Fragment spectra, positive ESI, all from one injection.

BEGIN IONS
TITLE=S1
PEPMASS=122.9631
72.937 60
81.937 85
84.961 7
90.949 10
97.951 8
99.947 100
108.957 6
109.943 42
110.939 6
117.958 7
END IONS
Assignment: Reads as inorganic or metal-containing ion. (p = 0.80). RT 812 s.

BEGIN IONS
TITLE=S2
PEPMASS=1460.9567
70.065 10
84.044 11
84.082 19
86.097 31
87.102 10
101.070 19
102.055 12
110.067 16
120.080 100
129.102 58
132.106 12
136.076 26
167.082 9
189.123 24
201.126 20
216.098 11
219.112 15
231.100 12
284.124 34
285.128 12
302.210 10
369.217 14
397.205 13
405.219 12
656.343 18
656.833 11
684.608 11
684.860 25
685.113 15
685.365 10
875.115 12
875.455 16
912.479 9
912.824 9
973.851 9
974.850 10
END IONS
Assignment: Fragment formulas: 284.124 C10H23NO6P+, 136.076 C8H10NO+, 120.080 C8H10N+. Best ion formula, uncertain: C81H140NO17P2+. RT 356 s.

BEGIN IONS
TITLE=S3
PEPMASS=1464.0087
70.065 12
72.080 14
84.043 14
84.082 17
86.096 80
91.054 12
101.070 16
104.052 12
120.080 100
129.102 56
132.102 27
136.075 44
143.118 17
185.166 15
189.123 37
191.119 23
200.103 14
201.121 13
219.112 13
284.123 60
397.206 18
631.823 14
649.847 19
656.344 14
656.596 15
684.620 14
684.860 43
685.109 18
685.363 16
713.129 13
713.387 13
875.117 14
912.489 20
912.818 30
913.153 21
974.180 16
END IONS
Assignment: Small ions: 143.118 C7H15N2O+, 132.102 C6H14NO2+, 120.080 C8H10N+, 101.070 C4H9N2O+, 86.096 C5H12N+. Commonly read as 120.080 (phenylalanine immonium), 86.096 (leucine or isoleucine immonium), though other structures fit. RT 340 s.

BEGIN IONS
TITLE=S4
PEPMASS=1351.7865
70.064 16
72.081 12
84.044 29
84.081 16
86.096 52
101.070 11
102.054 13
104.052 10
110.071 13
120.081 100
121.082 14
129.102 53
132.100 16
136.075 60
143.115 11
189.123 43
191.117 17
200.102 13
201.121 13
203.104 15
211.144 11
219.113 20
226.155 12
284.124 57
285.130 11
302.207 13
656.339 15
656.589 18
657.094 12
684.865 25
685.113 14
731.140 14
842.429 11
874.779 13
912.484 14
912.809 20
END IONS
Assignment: Small ions: 120.081 C8H10N+, 86.096 C5H12N+, 84.081 C5H10N+, 84.044 C4H6NO+, 70.064 C4H8N+. Commonly read as 120.081 (phenylalanine immonium), 86.096 (leucine or isoleucine immonium), 84.081 (lysine or pipecolate immonium), though other structures fit. RT 340 s.

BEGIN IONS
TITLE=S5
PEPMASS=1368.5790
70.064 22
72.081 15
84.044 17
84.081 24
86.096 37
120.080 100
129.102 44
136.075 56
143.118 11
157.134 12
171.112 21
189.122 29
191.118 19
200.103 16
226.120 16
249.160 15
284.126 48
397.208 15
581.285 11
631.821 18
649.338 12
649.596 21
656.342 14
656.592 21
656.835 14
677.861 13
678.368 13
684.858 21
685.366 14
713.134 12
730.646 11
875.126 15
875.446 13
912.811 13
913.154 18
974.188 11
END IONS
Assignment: Small ions: 120.080 C8H10N+, 86.096 C5H12N+, 84.081 C5H10N+, 84.044 C4H6NO+, 70.064 C4H8N+. Commonly read as 120.080 (phenylalanine immonium), 86.096 (leucine or isoleucine immonium), 84.081 (lysine or pipecolate immonium), though other structures fit. RT 348 s.

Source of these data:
Organism or sample type: Homo sapiens
Instrument: maXis
Preparation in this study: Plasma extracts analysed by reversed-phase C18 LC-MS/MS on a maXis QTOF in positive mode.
Material: blood plasma
Method: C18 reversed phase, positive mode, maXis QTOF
Data set: ONR - Human-Plasma - QTOF
MassIVE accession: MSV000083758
